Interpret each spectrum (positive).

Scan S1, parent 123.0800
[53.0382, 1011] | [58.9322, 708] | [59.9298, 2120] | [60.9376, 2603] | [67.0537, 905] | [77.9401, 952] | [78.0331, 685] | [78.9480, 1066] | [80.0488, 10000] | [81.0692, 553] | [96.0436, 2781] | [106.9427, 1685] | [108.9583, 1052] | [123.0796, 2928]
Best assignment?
Tentative composition C8H11O+. This scan alone may not settle the call. Some main peaks are unassigned, so the spectrum may be mixed. RT = 13.5 min

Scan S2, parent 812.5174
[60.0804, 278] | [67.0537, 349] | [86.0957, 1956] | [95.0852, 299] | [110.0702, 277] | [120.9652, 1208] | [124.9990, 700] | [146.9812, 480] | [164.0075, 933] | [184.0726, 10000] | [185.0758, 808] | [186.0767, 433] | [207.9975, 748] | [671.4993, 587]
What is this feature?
Tentative composition C47H75NO8P+. RT = 13.5 min.
Peaks: 671.4993 = C45H67O4+ (C2H8NO4P lost); 184.0726 = C5H15NO4P+; 124.9990 = C2H6O4P+; 86.0957 = C5H12N+

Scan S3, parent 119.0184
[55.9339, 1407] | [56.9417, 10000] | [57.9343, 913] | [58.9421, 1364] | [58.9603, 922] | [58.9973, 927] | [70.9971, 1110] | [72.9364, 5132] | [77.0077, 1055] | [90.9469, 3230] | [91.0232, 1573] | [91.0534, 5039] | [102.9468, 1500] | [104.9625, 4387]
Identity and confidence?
Neutral losses: CO to 91.0232, C2H2O to 77.0077. RT = 13.5 min

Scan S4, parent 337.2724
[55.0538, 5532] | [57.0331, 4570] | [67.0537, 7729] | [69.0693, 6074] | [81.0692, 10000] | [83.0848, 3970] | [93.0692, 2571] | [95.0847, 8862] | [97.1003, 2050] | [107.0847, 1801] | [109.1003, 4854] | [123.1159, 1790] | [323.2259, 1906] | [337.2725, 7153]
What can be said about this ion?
Likely the lipid MG 18:2 (C21H38O4, [M+H-H2O]+). RT = 13.5 min.
Peaks: 337.2725 = C21H37O3+ (precursor); 123.1159 = C9H15+; 109.1003 = C8H13+; 107.0847 = C8H11+; 97.1003 = C7H13+; 95.0847 = C7H11+; 93.0692 = C7H9+; 83.0848 = C6H11+; 81.0692 = C6H9+; 69.0693 = C5H9+; 67.0537 = C5H7+; 57.0331 = C3H5O+; 55.0538 = C4H7+

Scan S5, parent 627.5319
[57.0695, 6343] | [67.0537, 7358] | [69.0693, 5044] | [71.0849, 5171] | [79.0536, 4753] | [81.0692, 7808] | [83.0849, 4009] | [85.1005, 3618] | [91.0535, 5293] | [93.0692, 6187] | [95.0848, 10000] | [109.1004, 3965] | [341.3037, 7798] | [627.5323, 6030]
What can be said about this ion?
Tentative composition C41H71O4+. RT = 13.5 min.
Peaks: 627.5323 = C41H71O4+ (precursor); 341.3037 = C21H41O3+; 109.1004 = C8H13+; 95.0848 = C7H11+; 93.0692 = C7H9+; 91.0535 = C7H7+; 85.1005 = C6H13+; 83.0849 = C6H11+; 81.0692 = C6H9+; 79.0536 = C6H7+; 71.0849 = C5H11+; 69.0693 = C5H9+; 67.0537 = C5H7+; 57.0695 = C4H9+

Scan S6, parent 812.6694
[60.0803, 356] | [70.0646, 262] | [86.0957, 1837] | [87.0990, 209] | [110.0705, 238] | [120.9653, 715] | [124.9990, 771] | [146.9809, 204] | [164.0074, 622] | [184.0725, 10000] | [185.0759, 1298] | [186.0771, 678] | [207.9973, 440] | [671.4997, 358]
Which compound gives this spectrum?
Likely the lipid SM 42:3;O2 (C47H91N2O6P, [M+H]+). What was isolated is the M+1 isotope of that ion. RT = 13.6 min

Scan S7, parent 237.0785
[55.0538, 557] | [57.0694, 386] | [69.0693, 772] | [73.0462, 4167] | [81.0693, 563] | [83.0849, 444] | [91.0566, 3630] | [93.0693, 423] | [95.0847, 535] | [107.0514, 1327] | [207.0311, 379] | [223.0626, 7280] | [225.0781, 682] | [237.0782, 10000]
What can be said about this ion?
Likely siloxane background ion. RT = 13.6 min

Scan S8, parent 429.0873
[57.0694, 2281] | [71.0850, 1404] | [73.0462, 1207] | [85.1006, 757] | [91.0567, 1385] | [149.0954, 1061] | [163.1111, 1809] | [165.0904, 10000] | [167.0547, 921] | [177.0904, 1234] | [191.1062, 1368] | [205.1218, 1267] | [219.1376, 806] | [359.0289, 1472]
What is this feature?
Likely siloxane background ion. This scan alone may not settle the call. RT = 13.6 min

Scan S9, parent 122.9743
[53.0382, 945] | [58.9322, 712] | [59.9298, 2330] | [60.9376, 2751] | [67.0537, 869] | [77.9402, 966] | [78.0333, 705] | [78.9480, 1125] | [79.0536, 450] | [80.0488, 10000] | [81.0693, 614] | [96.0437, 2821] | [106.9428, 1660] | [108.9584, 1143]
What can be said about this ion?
No confident match or formula. RT = 13.6 min

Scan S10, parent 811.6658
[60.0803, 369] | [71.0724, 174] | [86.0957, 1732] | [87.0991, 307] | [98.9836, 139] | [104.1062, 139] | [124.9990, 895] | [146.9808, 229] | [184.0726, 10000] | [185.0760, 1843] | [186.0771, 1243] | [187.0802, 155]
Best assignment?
Likely the lipid SM 42:3;O2 (C47H91N2O6P, [M+H]+). RT = 13.6 min.
Peaks: 184.0726 = C5H15NO4P+; 124.9990 = C2H6O4P+; 86.0957 = C5H12N+

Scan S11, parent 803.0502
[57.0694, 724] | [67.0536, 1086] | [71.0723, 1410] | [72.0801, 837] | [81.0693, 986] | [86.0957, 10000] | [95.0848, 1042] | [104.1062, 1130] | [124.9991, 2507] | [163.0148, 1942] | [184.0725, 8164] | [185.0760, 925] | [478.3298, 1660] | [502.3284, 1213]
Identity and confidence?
Small ions: 104.1062 C5H14NO+, 95.0848 C7H11+, 86.0957 C5H12N+, 81.0693 C6H9+, 72.0801 C4H10N+, 67.0536 C5H7+, 57.0694 C4H9+. RT = 13.6 min

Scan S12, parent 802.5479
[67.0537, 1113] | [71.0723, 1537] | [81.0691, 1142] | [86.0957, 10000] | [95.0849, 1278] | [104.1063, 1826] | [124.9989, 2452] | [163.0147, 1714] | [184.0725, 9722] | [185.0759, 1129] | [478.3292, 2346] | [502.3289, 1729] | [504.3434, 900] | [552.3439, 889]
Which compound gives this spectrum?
Small ions: 104.1063 C5H14NO+, 95.0849 C7H11+, 86.0957 C5H12N+, 81.0691 C6H9+, 67.0537 C5H7+. Possible markers: 104.1063 (choline). RT = 13.6 min

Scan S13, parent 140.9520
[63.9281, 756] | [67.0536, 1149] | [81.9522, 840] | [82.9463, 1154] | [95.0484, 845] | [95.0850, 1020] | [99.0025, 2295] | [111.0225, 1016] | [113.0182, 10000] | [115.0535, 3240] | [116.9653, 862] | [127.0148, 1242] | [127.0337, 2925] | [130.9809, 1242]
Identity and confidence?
No annotation. RT = 13.6 min

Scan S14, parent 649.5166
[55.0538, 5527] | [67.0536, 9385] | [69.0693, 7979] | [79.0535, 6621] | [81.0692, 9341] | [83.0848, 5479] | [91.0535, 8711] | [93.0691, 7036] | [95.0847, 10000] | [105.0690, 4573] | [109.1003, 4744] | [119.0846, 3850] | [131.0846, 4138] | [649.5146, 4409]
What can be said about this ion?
Ion C43H69O4+, likely [M+H-H2O]+ of C43H70O5; structure open. RT = 13.6 min.
Peaks: 649.5146 = C43H69O4+ (precursor); 131.0846 = C10H11+; 119.0846 = C9H11+; 109.1003 = C8H13+; 105.0690 = C8H9+; 95.0847 = C7H11+; 93.0691 = C7H9+; 91.0535 = C7H7+; 83.0848 = C6H11+; 81.0692 = C6H9+; 79.0535 = C6H7+; 69.0693 = C5H9+; 67.0536 = C5H7+; 55.0538 = C4H7+

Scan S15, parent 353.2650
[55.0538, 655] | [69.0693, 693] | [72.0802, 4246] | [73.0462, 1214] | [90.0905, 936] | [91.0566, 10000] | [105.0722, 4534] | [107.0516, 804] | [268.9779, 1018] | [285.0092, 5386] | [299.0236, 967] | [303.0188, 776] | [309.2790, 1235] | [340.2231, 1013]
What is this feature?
Likely siloxane background ion. This scan alone may not settle the call. RT = 13.7 min

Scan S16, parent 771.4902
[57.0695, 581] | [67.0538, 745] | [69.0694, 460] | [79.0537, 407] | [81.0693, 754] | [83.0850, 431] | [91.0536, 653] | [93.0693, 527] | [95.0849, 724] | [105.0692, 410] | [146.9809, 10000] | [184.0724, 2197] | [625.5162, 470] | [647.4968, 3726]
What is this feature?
Small ions: 95.0849 C7H11+, 93.0693 C7H9+, 91.0536 C7H7+, 81.0693 C6H9+, 67.0538 C5H7+, 57.0695 C4H9+. RT = 13.7 min

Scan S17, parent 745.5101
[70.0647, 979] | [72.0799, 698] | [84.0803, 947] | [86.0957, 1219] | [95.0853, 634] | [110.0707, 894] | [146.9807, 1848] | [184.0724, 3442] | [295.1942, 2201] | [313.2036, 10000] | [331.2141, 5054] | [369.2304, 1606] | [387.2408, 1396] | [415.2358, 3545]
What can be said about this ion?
Small ions: 110.0707 C5H8N3+, 95.0853 C7H11+, 86.0957 C5H12N+, 84.0803 C5H10N+, 72.0799 C4H10N+, 70.0647 C4H8N+. RT = 13.7 min

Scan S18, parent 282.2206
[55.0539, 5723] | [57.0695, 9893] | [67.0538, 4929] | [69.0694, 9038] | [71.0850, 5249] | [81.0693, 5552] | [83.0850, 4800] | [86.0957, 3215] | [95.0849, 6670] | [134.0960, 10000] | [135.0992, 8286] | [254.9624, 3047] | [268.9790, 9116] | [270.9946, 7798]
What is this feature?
Composition C20H28N+; not identified further. This scan alone may not settle the call. RT = 13.7 min.
Peaks: 134.0960 = C9H12N+ (C11H16 lost); 95.0849 = C7H11+ (C13H17N lost); 86.0957 = C5H12N+ (C15H16 lost); 83.0850 = C6H11+ (C14H17N lost); 81.0693 = C6H9+; 71.0850 = C5H11+; 69.0694 = C5H9+; 67.0538 = C5H7+; 57.0695 = C4H9+; 55.0539 = C4H7+
Ranked candidates for C20H27N [M+H]+: DBDPA, CC(C)(C)c1ccc(Nc2ccc(C(C)(C)C)cc2)cc1 (0.09); N-phenyl-4-(2,4,4-trimethylpentan-2-yl)aniline, CC(C)(C)CC(C)(C)c1ccc(Nc2ccccc2)cc1 (0.05); not listed (0.86)

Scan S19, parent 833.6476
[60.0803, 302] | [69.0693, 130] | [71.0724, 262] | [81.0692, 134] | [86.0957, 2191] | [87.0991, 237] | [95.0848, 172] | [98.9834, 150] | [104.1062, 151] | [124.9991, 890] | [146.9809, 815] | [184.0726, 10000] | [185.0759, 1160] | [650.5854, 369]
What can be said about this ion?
Tentative composition C47H91N2NaO6P+. RT = 13.7 min.
Peaks: 146.9809 = C2H5NaO4P+; 86.0957 = C5H12N+

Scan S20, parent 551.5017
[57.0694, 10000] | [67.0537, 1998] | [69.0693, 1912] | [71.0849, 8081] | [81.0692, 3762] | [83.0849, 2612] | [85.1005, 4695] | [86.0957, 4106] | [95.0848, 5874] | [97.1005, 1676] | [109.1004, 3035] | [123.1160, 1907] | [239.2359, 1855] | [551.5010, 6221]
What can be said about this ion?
Small ions: 123.1160 C9H15+, 109.1004 C8H13+, 97.1005 C7H13+, 95.0848 C7H11+, 86.0957 C5H12N+, 85.1005 C6H13+, 83.0849 C6H11+, 81.0692 C6H9+, 71.0849 C5H11+, 69.0693 C5H9+, 67.0537 C5H7+, 57.0694 C4H9+. RT = 13.7 min

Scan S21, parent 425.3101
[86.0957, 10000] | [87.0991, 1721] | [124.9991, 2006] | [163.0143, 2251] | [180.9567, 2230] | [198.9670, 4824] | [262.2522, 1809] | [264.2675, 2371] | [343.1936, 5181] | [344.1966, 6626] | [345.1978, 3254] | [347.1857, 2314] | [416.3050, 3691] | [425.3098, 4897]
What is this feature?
Small ions: 86.0957 C5H12N+. RT = 13.7 min

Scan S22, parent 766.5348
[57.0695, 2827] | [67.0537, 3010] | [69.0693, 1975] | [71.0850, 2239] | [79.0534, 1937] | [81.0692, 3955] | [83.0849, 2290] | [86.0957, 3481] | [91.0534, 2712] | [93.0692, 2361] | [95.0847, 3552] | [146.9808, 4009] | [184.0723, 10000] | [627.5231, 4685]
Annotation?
Composition C43H77NO8P+; not identified further. This scan alone may not settle the call. RT = 13.8 min.
Peaks: 184.0723 = C5H15NO4P+; 95.0847 = C7H11+; 93.0692 = C7H9+; 91.0534 = C7H7+; 86.0957 = C5H12N+; 83.0849 = C6H11+; 81.0692 = C6H9+; 79.0534 = C6H7+; 71.0850 = C5H11+; 69.0693 = C5H9+; 67.0537 = C5H7+; 57.0695 = C4H9+

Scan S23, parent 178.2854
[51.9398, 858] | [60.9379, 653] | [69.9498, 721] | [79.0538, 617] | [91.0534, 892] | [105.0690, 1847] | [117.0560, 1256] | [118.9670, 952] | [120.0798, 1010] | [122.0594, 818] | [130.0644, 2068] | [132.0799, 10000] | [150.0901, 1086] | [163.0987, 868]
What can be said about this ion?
No annotation. RT = 13.8 min

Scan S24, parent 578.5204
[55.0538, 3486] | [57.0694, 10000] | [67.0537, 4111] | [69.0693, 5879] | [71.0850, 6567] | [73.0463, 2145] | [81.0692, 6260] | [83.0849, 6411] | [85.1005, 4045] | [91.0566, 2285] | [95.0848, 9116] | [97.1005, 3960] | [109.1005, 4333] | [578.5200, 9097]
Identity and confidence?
Tentative composition C37H69O4+. RT = 13.8 min

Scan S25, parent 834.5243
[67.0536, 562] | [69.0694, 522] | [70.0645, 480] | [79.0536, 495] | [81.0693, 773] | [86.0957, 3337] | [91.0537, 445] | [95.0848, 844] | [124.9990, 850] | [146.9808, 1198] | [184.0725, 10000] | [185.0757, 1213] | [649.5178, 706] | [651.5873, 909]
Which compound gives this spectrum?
Ion C46H77NO10P+, likely [M+H]+ of C46H76NO10P; structure open. Likely class: Glycerophospholipids. RT = 13.8 min.
Peaks: 184.0725 = C5H15NO4P+; 124.9990 = C2H6O4P+; 95.0848 = C7H11+; 91.0537 = C7H7+; 86.0957 = C5H12N+; 81.0693 = C6H9+; 79.0536 = C6H7+; 70.0645 = C4H8N+; 69.0694 = C5H9+; 67.0536 = C5H7+
Ranked candidates for C46H76NO10P [M+H]+: CCCCCC(=O)C=CC=CCC=CCC=CCCCC(=O)OCC(COP(=O)([O-])OCC[N+](C)(C)C)OC(=O)CCCCCCCCc1oc(CCC)c(C)c1C (0.10); not listed (0.90)

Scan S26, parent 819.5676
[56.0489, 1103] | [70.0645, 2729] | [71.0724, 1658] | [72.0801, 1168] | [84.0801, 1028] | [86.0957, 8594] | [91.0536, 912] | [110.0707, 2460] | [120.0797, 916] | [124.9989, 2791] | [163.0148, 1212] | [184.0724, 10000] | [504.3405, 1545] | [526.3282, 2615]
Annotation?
Tentative composition C45H82NNaO8P+. What was isolated is the M+1 isotope of that ion. RT = 13.8 min

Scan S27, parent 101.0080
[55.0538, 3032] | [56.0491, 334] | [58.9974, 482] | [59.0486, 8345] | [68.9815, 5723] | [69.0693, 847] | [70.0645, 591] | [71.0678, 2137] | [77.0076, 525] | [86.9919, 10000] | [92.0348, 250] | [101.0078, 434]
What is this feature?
Probably not a sample metabolite as such: magnesium adduct ion, MgC2H5O3+. RT = 13.8 min

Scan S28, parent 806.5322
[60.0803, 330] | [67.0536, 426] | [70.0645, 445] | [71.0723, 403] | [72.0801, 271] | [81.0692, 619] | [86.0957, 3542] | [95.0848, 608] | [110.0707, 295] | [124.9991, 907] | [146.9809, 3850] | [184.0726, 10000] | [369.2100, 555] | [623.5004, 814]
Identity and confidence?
Small ions: 95.0848 C7H11+, 86.0957 C5H12N+, 81.0692 C6H9+. RT = 13.8 min

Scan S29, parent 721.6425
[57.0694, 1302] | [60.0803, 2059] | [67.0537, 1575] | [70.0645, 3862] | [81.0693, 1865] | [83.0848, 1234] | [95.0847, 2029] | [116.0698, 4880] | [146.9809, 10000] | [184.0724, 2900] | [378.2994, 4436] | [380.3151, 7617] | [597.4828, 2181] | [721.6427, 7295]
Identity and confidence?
Small ions: 116.0698 C5H10NO2+, 95.0847 C7H11+, 83.0848 C6H11+, 81.0693 C6H9+, 70.0645 C4H8N+, 67.0537 C5H7+, 60.0803 C3H10N+, 57.0694 C4H9+. Possible markers: 70.0645 (proline immonium). RT = 13.8 min

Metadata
Mass spectrometer: Orbitrap Fusion Lumos
Study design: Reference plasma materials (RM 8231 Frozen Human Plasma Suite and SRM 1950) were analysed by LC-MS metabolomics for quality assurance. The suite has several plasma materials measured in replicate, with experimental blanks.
Method: C18 HSS T3, positive mode
Run type: blank
Data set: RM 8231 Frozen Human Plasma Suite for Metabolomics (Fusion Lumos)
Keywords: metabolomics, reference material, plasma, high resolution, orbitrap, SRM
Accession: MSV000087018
